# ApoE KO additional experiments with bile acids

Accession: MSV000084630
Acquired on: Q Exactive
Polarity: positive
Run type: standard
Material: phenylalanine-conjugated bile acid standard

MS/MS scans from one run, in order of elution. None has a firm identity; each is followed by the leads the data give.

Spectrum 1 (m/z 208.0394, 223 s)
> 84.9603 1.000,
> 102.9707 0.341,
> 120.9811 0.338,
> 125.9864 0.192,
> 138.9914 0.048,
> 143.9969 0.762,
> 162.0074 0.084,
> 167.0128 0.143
Likely calcium adduct ion: CaC7H10N3O2+. Estimated probability 0.80.

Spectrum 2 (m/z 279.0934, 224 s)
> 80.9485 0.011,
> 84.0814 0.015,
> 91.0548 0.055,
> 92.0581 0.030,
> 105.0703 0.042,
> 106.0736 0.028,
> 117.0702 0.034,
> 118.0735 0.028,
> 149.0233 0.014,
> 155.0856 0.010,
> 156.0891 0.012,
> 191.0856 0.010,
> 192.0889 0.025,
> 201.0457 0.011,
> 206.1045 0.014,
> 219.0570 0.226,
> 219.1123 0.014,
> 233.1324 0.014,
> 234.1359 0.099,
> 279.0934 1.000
Ion formula probably C18H16OP+.

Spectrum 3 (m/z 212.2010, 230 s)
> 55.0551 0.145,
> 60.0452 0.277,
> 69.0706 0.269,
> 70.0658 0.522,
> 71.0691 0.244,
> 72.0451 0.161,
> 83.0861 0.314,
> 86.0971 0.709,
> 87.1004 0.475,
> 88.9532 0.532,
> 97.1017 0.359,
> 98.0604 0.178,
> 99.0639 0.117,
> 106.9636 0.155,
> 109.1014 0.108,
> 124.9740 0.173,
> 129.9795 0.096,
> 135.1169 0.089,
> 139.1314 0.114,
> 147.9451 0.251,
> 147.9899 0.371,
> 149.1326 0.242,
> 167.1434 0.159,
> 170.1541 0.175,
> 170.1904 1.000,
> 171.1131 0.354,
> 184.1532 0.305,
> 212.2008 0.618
Likely formula C13H25NO ([M+H]+, ion C13H26NO+). Estimated probability 0.78.
Possible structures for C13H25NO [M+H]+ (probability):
- N-undec-10-enylacetamide, C=CCCCCCCCCCNC(C)=O (0.42)
- none of these (0.58)
Fragment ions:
- 212.2008 C13H26NO+ (precursor)
- 170.1904 C11H24N+ (C2H2O lost)
- 170.1541 C10H20NO+ (C3H6 lost)
- 167.1434 C11H19O+ (C2H7N lost)
- 149.1326 C11H17+ (C2H9NO lost)
- 135.1169 C10H15+ (C3H11NO lost)
- 109.1014 C8H13+ (C5H13NO lost)
- 98.0604 C5H8NO+ (C8H18 lost)
- 97.1017 C7H13+ (C6H13NO lost)
- 86.0971 C5H12N+ (C8H14O lost)
- 83.0861 C6H11+ (C7H15NO lost)
- 72.0451 C3H6NO+ (C10H20 lost)
- 70.0658 C4H8N+ (C9H18O lost)
- 69.0706 C5H9+ (C8H17NO lost)
- 60.0452 C2H6NO+ (C11H20 lost)
- 55.0551 C4H7+ (C9H19NO lost)

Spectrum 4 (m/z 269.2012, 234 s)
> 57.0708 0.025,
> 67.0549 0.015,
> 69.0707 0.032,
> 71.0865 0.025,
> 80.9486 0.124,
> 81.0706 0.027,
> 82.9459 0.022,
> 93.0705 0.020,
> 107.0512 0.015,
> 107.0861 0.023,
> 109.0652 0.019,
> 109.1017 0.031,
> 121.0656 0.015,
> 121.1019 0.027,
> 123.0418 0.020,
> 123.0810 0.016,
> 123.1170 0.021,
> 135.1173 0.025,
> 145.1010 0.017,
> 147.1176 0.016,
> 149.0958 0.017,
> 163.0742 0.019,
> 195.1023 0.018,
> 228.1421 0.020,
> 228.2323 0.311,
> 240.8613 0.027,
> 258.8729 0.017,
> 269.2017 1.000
By mass alone: 147.1176 C11H15+, 135.1173 C10H15+, 123.1170 C9H15+, 121.1019 C9H13+, 109.1017 C8H13+, 107.0861 C8H11+, 93.0705 C7H9+, 81.0706 C6H9+.

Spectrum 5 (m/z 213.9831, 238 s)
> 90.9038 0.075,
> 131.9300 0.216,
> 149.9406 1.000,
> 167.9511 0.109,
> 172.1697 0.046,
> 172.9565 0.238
Likely inorganic or metal-containing ion. Estimated probability 0.80.

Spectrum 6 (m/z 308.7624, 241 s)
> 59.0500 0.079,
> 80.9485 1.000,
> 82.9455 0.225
Likely inorganic or metal-containing ion. Estimated probability 0.80.

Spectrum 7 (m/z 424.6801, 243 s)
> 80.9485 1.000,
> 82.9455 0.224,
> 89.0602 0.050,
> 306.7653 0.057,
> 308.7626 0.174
Likely inorganic or metal-containing ion. Estimated probability 0.80.

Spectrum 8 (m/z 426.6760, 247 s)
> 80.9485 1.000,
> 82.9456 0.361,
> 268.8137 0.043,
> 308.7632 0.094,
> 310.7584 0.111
Likely inorganic or metal-containing ion. Estimated probability 0.80.

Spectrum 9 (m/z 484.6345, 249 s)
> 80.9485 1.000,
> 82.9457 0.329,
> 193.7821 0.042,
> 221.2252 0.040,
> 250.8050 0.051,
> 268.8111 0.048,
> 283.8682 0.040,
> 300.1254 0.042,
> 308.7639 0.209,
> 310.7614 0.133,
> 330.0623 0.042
Likely inorganic or metal-containing ion. Estimated probability 0.80.

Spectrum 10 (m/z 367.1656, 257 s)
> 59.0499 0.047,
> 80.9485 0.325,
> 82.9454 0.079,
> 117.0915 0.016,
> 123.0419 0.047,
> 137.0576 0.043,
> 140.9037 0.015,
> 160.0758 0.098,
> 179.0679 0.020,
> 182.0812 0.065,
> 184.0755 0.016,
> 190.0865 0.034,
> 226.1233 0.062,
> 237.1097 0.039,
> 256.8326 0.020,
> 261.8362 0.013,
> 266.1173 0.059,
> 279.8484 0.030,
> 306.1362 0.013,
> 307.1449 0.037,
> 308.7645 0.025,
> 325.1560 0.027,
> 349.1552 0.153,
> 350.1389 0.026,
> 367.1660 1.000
Mass differences fit H2O to 349.1552, C2H4O2 to 307.1449. By mass alone: 59.0499 C3H7O+.

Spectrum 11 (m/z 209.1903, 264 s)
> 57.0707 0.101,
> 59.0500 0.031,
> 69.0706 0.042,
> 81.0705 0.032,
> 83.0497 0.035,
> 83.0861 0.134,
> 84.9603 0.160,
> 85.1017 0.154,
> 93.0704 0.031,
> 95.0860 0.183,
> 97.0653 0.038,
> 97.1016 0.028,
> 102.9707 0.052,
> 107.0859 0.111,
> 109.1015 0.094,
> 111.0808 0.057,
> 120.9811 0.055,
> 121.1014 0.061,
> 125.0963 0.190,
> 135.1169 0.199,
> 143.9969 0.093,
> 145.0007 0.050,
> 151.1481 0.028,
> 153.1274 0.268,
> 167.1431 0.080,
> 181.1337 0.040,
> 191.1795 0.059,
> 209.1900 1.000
Ion formula C14H25O+; adduct and structure open. Estimated probability 1.00.
Possible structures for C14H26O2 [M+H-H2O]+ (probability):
- 2,4,7,9-Tetramethyl-5-decyne-4,7-diol, CC(C)CC(C)(O)C#CC(C)(O)CC(C)C (0.30)
- none of these (0.70)
Fragment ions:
- 209.1900 C14H25O+ (precursor)
- 191.1795 C14H23+ (H2O lost)
- 167.1431 C11H19O+ (C3H6 lost)
- 153.1274 C10H17O+ (C4H8 lost)
- 151.1481 C11H19+ (C3H6O lost)
- 135.1169 C10H15+ (C4H10O lost)
- 125.0963 C8H13O+ (C6H12 lost)
- 121.1014 C9H13+ (C5H12O lost)
- 111.0808 C7H11O+ (C7H14 lost)
- 109.1015 C8H13+ (C6H12O lost)
- 107.0859 C8H11+ (C6H14O lost)
- 97.1016 C7H13+ (C7H12O lost)
- 97.0653 C6H9O+ (C8H16 lost)
- 95.0860 C7H11+ (C7H14O lost)
- 93.0704 C7H9+ (C7H16O lost)
- 85.1017 C6H13+ (C8H12O lost)
- 83.0861 C6H11+ (C8H14O lost)
- 83.0497 C5H7O+ (C9H18 lost)
- 81.0705 C6H9+ (C8H16O lost)
- 69.0706 C5H9+ (C9H16O lost)
- 59.0500 C3H7O+ (C11H18 lost)
- 57.0707 C4H9+ (C10H16O lost)

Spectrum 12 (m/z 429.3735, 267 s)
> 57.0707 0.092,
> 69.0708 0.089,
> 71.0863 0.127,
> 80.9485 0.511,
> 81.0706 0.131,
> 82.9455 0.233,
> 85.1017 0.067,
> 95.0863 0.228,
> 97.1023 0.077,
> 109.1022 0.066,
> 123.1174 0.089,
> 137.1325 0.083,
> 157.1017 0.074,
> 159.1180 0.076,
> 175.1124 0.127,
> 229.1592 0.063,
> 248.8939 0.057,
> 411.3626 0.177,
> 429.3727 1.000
Likely formula C29H48O2 ([M+H]+, ion C29H49O2+). Estimated probability 0.81.
Possible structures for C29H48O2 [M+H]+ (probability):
- CCC(CCC(C)C1CCC2C3C(=O)C=C4CC(O)CCC4(C)C3CCC12C)C(C)C (0.38)
- CCC(CCC(C)C1CCC2C3C(C=O)=C4CC(O)CCC4(C)C3CCC12C)C(C)C (0.08)
- CC(C)CCCC(C)C1CCC2(C)C3C(=O)CC4C(C)C(O)CCC45CC35CCC12C (0.07)
- CC(C)C(C)CCCC(C)C1CCC2C3CC=C4CC(=O)C(O)CC4(C)C3CCC12C (0.06)
- none of these (0.41)
Fragment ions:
- 429.3727 C29H49O2+ (precursor)
- 411.3626 C29H47O+ (H2O lost)
- 229.1592 C16H21O+
- 175.1124 C12H15O+
- 159.1180 C12H15+
- 157.1017 C12H13+
- 137.1325 C10H17+
- 123.1174 C9H15+
- 109.1022 C8H13+
- 97.1023 C7H13+
- 95.0863 C7H11+
- 85.1017 C6H13+
- 81.0706 C6H9+
- 71.0863 C5H11+
- 69.0708 C5H9+
- 57.0707 C4H9+

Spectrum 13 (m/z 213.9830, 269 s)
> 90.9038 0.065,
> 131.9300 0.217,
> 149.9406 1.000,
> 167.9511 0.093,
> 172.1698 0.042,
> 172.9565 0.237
Likely inorganic or metal-containing ion. Estimated probability 0.80.

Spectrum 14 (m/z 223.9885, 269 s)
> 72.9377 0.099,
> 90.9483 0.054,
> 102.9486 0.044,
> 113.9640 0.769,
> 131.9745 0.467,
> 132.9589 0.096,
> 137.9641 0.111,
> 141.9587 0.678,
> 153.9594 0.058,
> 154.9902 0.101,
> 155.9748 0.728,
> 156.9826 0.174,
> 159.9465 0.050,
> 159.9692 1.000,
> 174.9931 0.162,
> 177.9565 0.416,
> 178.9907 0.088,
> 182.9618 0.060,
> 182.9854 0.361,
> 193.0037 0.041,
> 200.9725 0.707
Likely inorganic or metal-containing ion. Estimated probability 0.80.

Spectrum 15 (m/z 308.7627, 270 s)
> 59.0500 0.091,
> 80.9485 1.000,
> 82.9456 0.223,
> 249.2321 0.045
Likely inorganic or metal-containing ion. Estimated probability 0.80.
